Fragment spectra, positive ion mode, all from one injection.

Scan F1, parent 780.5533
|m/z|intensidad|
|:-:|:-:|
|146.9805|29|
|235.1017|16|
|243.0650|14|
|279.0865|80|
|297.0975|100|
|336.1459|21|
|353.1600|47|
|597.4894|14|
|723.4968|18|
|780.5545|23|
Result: Best ion formula, uncertain: C44H79NO8P+. Retention 745 s.

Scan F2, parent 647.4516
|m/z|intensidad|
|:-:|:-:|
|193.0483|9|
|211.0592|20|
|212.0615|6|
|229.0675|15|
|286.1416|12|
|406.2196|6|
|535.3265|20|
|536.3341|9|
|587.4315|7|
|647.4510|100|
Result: Losses from the precursor: C2H4O2 to 587.4315. Formula: undetermined. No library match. Retention 663 s.

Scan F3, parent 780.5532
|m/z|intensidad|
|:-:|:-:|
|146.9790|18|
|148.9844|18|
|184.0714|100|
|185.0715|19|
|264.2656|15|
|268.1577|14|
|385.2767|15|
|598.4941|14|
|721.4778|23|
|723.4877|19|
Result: Best ion formula, uncertain: C44H79NO8P+. Class: Glycerophospholipids. Retention 503 s.
Peak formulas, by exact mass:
  m/z 264.2656 C18H34N+
  m/z 721.4778 C41H70O8P+ loss of C3H9N
  m/z 723.4877 C41H72O8P+ loss of C3H7N

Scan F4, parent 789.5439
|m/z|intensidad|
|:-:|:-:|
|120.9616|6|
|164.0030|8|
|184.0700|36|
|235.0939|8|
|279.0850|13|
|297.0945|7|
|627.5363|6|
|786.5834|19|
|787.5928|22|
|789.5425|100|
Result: Formula: undetermined. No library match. Retention 735 s.

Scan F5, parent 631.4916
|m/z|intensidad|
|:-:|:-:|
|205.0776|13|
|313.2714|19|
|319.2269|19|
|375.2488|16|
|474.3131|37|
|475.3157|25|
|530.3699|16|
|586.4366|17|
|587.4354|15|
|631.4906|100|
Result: Best ion formula, uncertain: C39H67O6+. This scan alone may not settle the call. Much of the strong signal is not assigned to this ion. Retention 710 s.

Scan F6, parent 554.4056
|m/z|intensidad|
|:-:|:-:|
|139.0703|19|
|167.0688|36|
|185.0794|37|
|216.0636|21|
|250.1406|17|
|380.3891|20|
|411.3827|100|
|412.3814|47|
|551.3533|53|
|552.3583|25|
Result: Best ion formula, uncertain: C31H56NO7+. Retention 565 s.
Peak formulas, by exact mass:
  m/z 167.0688 C9H11O3+
  m/z 185.0794 C9H13O4+
  m/z 216.0636 C12H10NO3+
  m/z 380.3891 C25H50NO+ loss of C6H6O6
  m/z 411.3827 C26H51O3+ loss of C5H5NO4

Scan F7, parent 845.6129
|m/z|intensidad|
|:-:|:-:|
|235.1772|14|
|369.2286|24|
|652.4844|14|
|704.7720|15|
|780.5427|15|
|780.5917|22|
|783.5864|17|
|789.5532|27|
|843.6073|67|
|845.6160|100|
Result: Best ion formula, uncertain: C48H86NaO10+. Another ion of the same compound would help confirm this. Retention 741 s.

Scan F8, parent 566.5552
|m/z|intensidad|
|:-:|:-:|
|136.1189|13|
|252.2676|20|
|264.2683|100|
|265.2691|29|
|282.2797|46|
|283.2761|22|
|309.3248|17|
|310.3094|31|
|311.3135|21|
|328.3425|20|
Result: Composition C36H72NO3+; not identified further. This scan alone may not settle the call. Retention 675 s.

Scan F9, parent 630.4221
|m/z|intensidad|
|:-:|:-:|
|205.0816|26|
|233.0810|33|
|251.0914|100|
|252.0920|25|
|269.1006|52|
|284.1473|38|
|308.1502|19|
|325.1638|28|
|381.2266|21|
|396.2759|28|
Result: Best ion formula, uncertain: C33H60NO10+. This scan alone may not settle the call. Retention 561 s.
Peak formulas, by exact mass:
  m/z 233.0810 C13H13O4+
  m/z 251.0914 C13H15O5+
  m/z 269.1006 C13H17O6+
  m/z 284.1473 C14H22NO5+
  m/z 308.1502 C16H22NO5+
  m/z 325.1638 C17H25O6+
  m/z 381.2266 C21H33O6+
  m/z 396.2759 C22H38NO5+

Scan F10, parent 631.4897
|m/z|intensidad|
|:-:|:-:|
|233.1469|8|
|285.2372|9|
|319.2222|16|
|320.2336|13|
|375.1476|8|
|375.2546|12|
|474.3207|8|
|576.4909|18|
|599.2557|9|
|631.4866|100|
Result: Best ion formula, uncertain: C37H68NaO6+. Another ion of the same compound would help confirm this. Retention 714 s.

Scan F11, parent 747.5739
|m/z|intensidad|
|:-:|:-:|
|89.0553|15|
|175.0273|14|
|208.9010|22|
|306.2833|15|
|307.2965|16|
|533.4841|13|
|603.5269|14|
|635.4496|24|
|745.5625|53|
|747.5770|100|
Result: Best ion formula, uncertain: C43H80NaO8+. Another ion of the same compound would help confirm this. Retention 762 s.

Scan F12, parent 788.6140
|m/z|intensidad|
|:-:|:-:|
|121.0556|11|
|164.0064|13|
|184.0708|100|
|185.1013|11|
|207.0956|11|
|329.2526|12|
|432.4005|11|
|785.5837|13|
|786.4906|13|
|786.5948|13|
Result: Probably PC 36:1, C44H86NO8P, as [M+H]+. Retention 662 s.
Peak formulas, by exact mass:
  m/z 432.4005 C25H54NO4+

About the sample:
Organism listed for the study: Homo sapiens
Acquired on: maXis
Preparation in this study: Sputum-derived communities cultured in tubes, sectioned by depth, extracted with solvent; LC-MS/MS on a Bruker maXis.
Material: sputum culture section
Treatment: untreated
Title: 3D WinCF Tubes
